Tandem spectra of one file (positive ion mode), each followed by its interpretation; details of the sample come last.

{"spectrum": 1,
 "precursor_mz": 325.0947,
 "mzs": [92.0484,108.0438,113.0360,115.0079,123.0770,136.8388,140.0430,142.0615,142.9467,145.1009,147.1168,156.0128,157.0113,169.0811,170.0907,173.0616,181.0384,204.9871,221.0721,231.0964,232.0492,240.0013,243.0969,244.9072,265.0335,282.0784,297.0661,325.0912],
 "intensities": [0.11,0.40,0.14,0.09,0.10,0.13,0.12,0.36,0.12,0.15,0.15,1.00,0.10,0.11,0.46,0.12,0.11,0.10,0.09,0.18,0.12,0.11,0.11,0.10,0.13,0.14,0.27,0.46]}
Best ion formula, uncertain: C13H17N4O4S+. Elutes at 291 s.

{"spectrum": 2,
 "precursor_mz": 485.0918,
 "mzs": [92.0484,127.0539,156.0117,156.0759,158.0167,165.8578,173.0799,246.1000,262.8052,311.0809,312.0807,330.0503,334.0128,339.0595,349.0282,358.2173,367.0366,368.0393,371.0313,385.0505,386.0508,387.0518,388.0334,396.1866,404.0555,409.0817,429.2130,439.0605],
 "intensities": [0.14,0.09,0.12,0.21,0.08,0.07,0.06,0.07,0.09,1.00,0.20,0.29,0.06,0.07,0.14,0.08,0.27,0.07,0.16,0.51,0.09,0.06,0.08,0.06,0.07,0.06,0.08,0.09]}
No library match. No confident formula. Elutes at 267 s.

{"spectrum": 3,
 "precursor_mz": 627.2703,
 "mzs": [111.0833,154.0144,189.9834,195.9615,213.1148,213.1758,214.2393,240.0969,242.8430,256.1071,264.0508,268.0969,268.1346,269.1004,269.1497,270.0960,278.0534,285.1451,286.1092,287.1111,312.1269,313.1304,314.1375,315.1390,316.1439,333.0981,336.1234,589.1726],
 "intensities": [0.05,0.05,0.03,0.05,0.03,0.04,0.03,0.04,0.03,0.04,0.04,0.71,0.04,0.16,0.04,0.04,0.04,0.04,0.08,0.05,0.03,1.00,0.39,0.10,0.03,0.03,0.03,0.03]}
Best ion formula, uncertain: C36H39N2O8+. Elutes at 362 s.
Possible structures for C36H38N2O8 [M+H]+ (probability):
CCOC(=O)C(C1=NCCCCC1)=C(O)c1ccccc1C(=O)N1CCCCC=C1C(C(=O)OCC)=C1OC(=O)c2ccccc21 20%
CCOC(=O)C(C1=CCCCCN1C(=O)c1ccccc1C(=O)C(C(=O)OCC)C1=NCCCCC1)=C1OC(=O)c2ccccc21 10%
other 70%
Fragment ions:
314.1375 C18H20NO4+
313.1304 C18H19NO4+•
287.1111 C13H19O7+
285.1451 C13H21N2O5+
269.1497 C13H21N2O4+
268.0969 C16H14NO3+
264.0508 C12H10NO6+
154.0144 C6H4NO4+

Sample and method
Acquired on: maXis
Method: extraction ethanol-water (9:1); C18 positive ESI
Run type: pooled QC
Dataset: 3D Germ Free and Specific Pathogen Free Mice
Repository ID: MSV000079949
